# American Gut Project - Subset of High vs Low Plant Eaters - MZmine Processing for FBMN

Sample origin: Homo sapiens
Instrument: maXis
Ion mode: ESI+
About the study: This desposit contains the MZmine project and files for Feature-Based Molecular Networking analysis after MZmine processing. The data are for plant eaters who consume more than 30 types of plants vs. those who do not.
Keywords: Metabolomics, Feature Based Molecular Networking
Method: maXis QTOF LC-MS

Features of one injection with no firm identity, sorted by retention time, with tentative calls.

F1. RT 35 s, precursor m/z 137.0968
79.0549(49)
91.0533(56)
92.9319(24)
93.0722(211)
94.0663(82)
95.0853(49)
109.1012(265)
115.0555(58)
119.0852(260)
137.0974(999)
Precursor loses H2O to 119.0852, CO to 109.1012, C2H2O to 95.0853. Small ions: 119.0852 C9H11+, 109.1012 C8H13+, 95.0853 C7H11+, 91.0533 C7H7+, 79.0549 C6H7+.

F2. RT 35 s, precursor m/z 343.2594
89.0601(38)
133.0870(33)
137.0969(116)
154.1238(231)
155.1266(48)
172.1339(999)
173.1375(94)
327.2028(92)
Best ion formula, uncertain: C18H35N2O4+. This spectrum alone may not be enough to confirm it.
Assigned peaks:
- 172.1339 C9H18NO2+ (loss of C9H17NO2)

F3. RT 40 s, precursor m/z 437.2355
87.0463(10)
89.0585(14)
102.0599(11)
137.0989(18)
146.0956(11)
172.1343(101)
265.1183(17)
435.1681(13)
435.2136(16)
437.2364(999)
Composition C18H38NaO10+; not identified further. This ion alone may not settle the call.

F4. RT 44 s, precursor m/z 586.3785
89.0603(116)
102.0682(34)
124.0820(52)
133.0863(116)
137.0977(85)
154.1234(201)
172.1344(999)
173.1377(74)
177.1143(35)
Best ion formula, uncertain: C27H56NO12+. This spectrum alone may not be enough to confirm it.

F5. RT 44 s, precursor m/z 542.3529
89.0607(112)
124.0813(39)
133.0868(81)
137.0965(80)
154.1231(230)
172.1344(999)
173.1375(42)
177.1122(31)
Small ions: 154.1231 C9H16NO+, 137.0965 C9H13O+.

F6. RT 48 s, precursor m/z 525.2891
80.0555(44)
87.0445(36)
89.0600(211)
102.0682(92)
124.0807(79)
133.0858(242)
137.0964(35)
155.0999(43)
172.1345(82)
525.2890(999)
Likely undecaethylene glycol, OCCOCCOCCOCCOCCOCCOCCOCCOCCOCCOCCO (C22H46O12, [M+Na]+). Likely class: Organooxygen compounds. This ion alone may not settle the call.
Assigned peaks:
- 87.0445 C4H7O2+
- 89.0600 C4H9O2+ from *CCOCCO
- 133.0858 C6H13O3+ from *CCOCCOCCO
- 137.0964 C9H13O+
- 525.2890 precursor

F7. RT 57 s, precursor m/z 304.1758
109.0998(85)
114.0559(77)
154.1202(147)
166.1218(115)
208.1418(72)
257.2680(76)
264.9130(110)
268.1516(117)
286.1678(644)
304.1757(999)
Composition C14H26NO6+; not identified further. A better scan would help confirm this.

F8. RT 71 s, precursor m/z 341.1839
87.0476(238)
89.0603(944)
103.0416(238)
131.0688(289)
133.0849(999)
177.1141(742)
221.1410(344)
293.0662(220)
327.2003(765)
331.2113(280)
Small ions: 89.0603 C4H9O2+.

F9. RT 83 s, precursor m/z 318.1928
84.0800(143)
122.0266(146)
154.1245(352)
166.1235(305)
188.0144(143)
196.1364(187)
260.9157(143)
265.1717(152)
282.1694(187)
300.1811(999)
Precursor loses H2O to 300.1811. Small ions: 84.0800 C5H10N+.

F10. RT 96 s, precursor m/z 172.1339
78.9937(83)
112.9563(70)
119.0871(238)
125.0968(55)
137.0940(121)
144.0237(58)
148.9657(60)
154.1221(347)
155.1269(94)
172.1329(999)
C9H18NO2+; most likely C9H17NO2 as [M+H]+. No structure assigned.

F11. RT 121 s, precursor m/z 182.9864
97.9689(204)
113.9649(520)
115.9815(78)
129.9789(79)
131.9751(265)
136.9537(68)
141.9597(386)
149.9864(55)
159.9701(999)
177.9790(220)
Likely inorganic or metal-containing ion.

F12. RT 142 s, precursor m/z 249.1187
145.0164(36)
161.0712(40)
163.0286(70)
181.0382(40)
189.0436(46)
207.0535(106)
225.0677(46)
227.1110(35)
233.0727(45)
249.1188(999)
No confident match or formula.

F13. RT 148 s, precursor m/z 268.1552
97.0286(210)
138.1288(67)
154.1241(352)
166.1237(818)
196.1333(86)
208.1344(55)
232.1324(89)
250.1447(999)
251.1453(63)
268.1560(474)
Best ion formula, uncertain: C14H22NO4+. This ion alone may not settle the call.
Assigned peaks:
- 97.0286 C5H5O2+ (loss of C9H17NO2)
- 196.1333 C11H18NO2+ (loss of C3H4O2)
- 232.1324 C14H18NO2+ (loss of 2 H2O)
- 250.1447 C14H20NO3+ (loss of H2O)
- 268.1560 precursor

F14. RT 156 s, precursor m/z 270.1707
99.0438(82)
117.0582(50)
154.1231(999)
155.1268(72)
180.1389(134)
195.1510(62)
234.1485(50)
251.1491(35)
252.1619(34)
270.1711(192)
C14H24NO4+; most likely C14H23NO4 as [M+H]+. No structure assigned.
Assigned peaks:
- 99.0438 C5H7O2+ (loss of C9H17NO2)
- 154.1231 C9H16NO+ (loss of C5H8O3)
- 180.1389 C11H18NO+ (loss of C3H6O3)
- 234.1485 C14H20NO2+ (loss of 2 H2O)
- 270.1711 precursor

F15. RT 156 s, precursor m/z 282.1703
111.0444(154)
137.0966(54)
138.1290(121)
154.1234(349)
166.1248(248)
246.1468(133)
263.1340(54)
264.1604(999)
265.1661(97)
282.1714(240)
Best ion formula, uncertain: C15H24NO4+. A better scan would help confirm this.
Assigned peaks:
- 111.0444 C6H7O2+ (loss of C9H17NO2)
- 137.0966 C9H13O+ (loss of C6H11NO3)
- 246.1468 C15H20NO2+ (loss of 2 H2O)
- 264.1604 C15H22NO3+ (loss of H2O)
- 282.1714 precursor
Candidates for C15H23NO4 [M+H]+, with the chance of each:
- ethyl 4-[bis(2-hydroxypropyl)amino]benzoate, CCOC(=O)c1ccc(N(CC(C)O)CC(C)O)cc1: 0.24
- Myxofacycline C, CC(C)CCCCC(=O)c1cc(CCCC(=O)O)no1: 0.04
- something else: 0.72

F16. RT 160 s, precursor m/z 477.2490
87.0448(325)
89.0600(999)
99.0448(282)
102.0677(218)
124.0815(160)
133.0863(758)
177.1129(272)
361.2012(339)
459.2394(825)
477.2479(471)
C26H37O8+; most likely C26H36O8 as [M+H]+. No structure assigned. A better scan would help confirm this.
Assigned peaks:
- 87.0448 C4H7O2+
- 89.0600 C4H9O2+
- 99.0448 C5H7O2+
- 133.0863 C6H13O3+
- 361.2012 C21H29O5+ (loss of C5H8O3)
- 459.2394 C26H35O7+ (loss of H2O)
- 477.2479 precursor

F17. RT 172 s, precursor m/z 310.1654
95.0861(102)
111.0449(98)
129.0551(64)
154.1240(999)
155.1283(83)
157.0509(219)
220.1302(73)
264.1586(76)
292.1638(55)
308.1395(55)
Small ions: 129.0551 C6H9O3+, 95.0861 C7H11+.

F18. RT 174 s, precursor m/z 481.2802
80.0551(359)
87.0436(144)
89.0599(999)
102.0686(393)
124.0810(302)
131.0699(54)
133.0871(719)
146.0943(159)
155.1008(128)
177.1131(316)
Best ion formula, uncertain: C26H41O8+. A better scan would help confirm this.

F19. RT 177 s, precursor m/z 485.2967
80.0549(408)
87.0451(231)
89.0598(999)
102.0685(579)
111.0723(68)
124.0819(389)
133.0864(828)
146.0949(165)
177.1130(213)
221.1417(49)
Small ions: 133.0864 C6H13O3+, 89.0598 C4H9O2+.

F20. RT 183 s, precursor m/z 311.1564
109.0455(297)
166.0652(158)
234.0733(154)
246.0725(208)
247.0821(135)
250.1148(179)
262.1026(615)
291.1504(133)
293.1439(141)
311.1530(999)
[M+H]+ of C19H19FN2O; best candidate, uncertain: N-desmethyl-citalopram, CNCCCC1(c2ccc(F)cc2)OCc2cc(C#N)ccc21.

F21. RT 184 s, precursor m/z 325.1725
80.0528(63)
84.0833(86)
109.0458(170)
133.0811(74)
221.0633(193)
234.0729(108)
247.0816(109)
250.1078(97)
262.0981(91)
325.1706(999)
[M+H]+ of C20H21FN2O; best candidate, uncertain: Citalopram, CN(C)CCCC1(c2ccc(F)cc2)OCc2cc(C#N)ccc21.

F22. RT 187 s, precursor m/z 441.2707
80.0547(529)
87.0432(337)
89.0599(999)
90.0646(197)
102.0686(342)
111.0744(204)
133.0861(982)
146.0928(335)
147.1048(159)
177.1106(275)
Best ion formula, uncertain: C20H41O10+.
Assigned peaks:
- 87.0432 C4H7O2+
- 89.0599 C4H9O2+
- 133.0861 C6H13O3+
Candidates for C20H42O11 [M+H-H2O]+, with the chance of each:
- decaethylene glycol, OCCOCCOCCOCCOCCOCCOCCOCCOCCOCCO: 0.30
- something else: 0.70

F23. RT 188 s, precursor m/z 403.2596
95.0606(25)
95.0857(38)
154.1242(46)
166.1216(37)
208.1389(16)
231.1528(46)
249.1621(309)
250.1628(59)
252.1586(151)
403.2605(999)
Best ion formula, uncertain: C23H35N2O4+.

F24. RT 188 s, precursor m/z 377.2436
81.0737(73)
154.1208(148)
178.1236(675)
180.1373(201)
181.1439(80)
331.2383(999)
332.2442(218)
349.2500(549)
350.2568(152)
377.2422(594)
Precursor loses CH2O2 to 331.2383.

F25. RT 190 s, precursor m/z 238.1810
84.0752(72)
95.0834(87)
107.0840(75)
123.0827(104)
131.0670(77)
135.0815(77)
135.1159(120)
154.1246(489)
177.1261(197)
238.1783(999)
Best ion formula, uncertain: C14H24NO2+. A better scan would help confirm this.

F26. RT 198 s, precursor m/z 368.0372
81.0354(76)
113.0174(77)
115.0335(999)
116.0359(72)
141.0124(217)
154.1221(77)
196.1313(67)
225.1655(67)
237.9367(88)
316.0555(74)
C14H14N3O5S2+; most likely C14H13N3O5S2 as [M+H]+. No structure assigned.

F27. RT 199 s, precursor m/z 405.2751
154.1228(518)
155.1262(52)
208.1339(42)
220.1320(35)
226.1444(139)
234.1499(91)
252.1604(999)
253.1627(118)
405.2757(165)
C23H37N2O4+; most likely C23H36N2O4 as [M+H]+. No structure assigned.
Assigned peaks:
- 154.1228 C9H16NO+
- 208.1339 C12H18NO2+ (loss of C11H19NO2)
- 226.1444 C12H20NO3+ (loss of C11H17NO)
- 252.1604 C14H22NO3+ (loss of C9H15NO)
- 405.2757 precursor

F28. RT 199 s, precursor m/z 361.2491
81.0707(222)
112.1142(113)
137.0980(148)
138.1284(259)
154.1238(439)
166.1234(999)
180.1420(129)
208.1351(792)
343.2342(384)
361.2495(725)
Small ions: 138.1284 C9H16N+, 81.0707 C6H9+.

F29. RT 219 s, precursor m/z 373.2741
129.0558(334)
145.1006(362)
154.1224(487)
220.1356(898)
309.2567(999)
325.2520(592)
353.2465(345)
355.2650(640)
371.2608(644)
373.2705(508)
Composition C24H37O3+; not identified further.

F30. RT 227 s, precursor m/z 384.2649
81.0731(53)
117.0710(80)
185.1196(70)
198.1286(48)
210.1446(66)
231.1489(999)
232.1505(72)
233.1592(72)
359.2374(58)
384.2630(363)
Best ion formula, uncertain: C23H34N3O2+.
Assigned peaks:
- 231.1489 C14H19N2O+ (loss of C9H15NO)
- 384.2630 precursor

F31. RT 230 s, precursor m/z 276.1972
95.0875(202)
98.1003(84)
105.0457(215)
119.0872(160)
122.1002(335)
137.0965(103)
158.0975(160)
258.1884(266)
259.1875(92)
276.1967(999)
Small ions: 137.0965 C9H13O+.

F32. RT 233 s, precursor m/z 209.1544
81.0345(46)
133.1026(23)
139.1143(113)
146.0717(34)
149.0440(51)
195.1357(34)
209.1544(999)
Best ion formula, uncertain: C13H21O2+. A better scan would help confirm this.

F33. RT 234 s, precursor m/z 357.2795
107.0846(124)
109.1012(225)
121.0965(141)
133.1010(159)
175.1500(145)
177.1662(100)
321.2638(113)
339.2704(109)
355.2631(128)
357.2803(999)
Composition C24H37O2+; not identified further.

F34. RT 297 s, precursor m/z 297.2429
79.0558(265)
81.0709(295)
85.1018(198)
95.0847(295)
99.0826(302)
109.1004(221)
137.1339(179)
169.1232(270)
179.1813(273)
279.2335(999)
Composition C18H33O3+; not identified further.
